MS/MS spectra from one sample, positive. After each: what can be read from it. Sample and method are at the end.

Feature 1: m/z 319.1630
++++ >50% at m/z 319.163 [precursor], 222.110 [C10H17NNaO3+].
++ 5-20% at m/z 204.100 [C10H15NNaO2+].
Assignment: Tentative composition C15H24N2NaO4+. Retention time: 4.4 min.

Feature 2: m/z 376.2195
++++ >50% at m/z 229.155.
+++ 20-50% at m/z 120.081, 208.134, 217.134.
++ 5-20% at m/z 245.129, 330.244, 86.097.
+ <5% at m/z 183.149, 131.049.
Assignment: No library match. Formula: undetermined. Small ions: 120.081 C8H10N+, 86.097 C5H12N+. Retention time: 5.2 min.

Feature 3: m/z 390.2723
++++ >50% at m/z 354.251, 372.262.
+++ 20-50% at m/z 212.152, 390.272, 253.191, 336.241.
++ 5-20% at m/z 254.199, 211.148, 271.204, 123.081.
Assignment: Composition C24H37O4+; not identified further. What was isolated is the M+1 isotope of that ion. Retention time: 5.5 min.

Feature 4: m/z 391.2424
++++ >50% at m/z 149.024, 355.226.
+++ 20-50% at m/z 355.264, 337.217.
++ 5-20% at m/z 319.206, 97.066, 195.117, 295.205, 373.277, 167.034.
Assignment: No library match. Formula: undetermined. Small ions: 97.066 C6H9O+. Retention time: 6.2 min.

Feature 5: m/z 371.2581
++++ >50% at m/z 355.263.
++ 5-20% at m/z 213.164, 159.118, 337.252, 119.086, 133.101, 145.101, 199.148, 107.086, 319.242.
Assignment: Composition C24H35O3+; not identified further. Retention time: 8.3 min.

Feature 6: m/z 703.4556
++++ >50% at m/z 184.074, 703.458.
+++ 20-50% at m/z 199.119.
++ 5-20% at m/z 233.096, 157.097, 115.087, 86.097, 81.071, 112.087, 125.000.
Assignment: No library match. Formula: undetermined. Small ions: 157.097 C7H13N2O2+, 115.087 C5H11N2O+, 112.087 C5H10N3+, 86.097 C5H12N+, 81.071 C6H9+. Retention time: 9.6 min.

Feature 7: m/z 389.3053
++++ >50% at m/z 371.295 [C25H39O2+].
+++ 20-50% at m/z 151.076 [C9H11O2+], 225.043, 299.062, 223.064, 339.268 [C24H35O+], 135.117 [C10H15+].
++ 5-20% at m/z 215.180 [C16H23+], 95.086 [C7H11+], 81.071 [C6H9+].
Assignment: [M+H-H2O]+ of C25H42O4; a weak lead is Methyl Deoxycholate, COC(=O)CCC(C)C1CCC2C3CCC4CC(O)CCC4(C)C3CC(O)C12C or something close to it. Class: Steroids and steroid derivatives. Retention time: 9.8 min.

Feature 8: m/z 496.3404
++++ >50% at m/z 187.075 [C12H11O2+], 135.117 [C10H15+].
+++ 20-50% at m/z 109.102 [C8H13+], 81.071 [C6H9+], 133.102 [C10H13+], 93.070 [C7H9+], 253.123 [C17H17O2+], 107.086 [C8H11+], 95.086 [C7H11+], 119.086 [C9H11+].
Assignment: C31H46NO4+; most likely C31H42O4 as [M+NH4]+. No structure assigned. Class: Prenol lipids. Retention time: 10.4 min.

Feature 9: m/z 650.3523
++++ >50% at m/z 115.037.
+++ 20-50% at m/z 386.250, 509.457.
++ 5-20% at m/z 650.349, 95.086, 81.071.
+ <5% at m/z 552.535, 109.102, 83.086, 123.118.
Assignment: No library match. Formula: undetermined. Small ions: 95.086 C7H11+, 81.071 C6H9+. Retention time: 10.5 min.

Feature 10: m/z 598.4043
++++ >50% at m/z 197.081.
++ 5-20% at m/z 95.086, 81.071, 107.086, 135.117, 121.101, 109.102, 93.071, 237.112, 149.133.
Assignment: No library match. Formula: undetermined. Small ions: 149.133 C11H17+, 135.117 C10H15+, 121.101 C9H13+, 109.102 C8H13+, 107.086 C8H11+, 95.086 C7H11+, 93.071 C7H9+, 81.071 C6H9+. Retention time: 10.8 min.

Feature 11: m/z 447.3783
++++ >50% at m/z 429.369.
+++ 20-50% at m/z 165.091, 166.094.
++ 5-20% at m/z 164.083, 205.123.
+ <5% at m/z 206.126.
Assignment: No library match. Tentative formulas, best first: C24H51N2O5+, score 0.25. Neutral losses: H2O to 429.369. Retention time: 10.9 min.

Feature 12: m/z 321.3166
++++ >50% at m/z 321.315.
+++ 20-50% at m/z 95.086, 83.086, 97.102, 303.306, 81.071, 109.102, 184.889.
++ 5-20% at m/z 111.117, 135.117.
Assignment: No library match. Tentative formulas, best first: C22H41O+, score 0.89. Under C22H41O+: assigned ions: 303.306 C22H39+, 135.117 C10H15+, 111.117 C8H15+, 109.102 C8H13+, 97.102 C7H13+, 95.086 C7H11+, 83.086 C6H11+, 81.071 C6H9+. Neutral losses: H2O to 303.306. Retention time: 11.2 min.

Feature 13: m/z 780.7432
++++ >50% at m/z 520.509 [C34H66NO2+], 538.520 [C34H68NO3+].
+++ 20-50% at m/z 284.295 [C18H38NO+].
++ 5-20% at m/z 266.285 [C18H36N+], 270.279 [C17H36NO+], 95.086 [C7H11+], 81.071 [C6H9+], 252.269 [C17H34N+], 534.525 [C35H68NO2+], 254.249 [C16H32NO+].
Assignment: [M+H]+ of C49H97NO5; a weak lead is CCCCCCCCCCCCCCCC(O)C(CO)NC(=O)CC(CCCCCCCCCCCCC)OC(=O)CCCCCCCCCCCCCC or something close to it. Class: Fatty Acyls. Retention time: 12.1 min.
Ranked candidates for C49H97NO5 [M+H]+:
  CCCCCCCCCCCCCCCC(O)C(CO)NC(=O)CC(CCCCCCCCCCCCC)OC(=O)CCCCCCCCCCCCCC (0.39)
  CCCCCCCCCCCCCCCC(O)C(CO)NC(=O)CCCCCCCCCCCCCCCOC(=O)CCCCCCCCCCCCCC (0.05)
  none of these (0.56)

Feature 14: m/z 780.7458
++++ >50% at m/z 520.509 [C34H66NO2+].
+++ 20-50% at m/z 538.520 [C34H68NO3+], 284.294 [C18H38NO+], 266.284 [C18H36N+].
++ 5-20% at m/z 270.280 [C17H36NO+], 534.523, 81.071 [C6H9+], 95.086 [C7H11+], 254.248 [C16H32NO+], 109.102 [C8H13+].
Assignment: [M+H]+ of C49H97NO5; a weak lead is CCCCCCCCCCCCCCCC(O)C(CO)NC(=O)CC(CCCCCCCCCCCCC)OC(=O)CCCCCCCCCCCCCC or something close to it. Class: Fatty Acyls. Retention time: 12.9 min.
Ranked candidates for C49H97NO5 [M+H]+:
  CCCCCCCCCCCCCCCC(O)C(CO)NC(=O)CC(CCCCCCCCCCCCC)OC(=O)CCCCCCCCCCCCCC (0.39)
  CCCCCCCCCCCCCCCC(O)C(CO)NC(=O)CCCCCCCCCCCCCCCOC(=O)CCCCCCCCCCCCCC (0.05)
  none of these (0.56)

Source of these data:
Source: Mus musculus
Mass spectrometer: Q Exactive
Treatment: normal chow diet (control)
Health: healthy
Material: feces
Method: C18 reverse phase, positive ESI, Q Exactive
Extract: methanol-water (4:1)
Time: day 82
Data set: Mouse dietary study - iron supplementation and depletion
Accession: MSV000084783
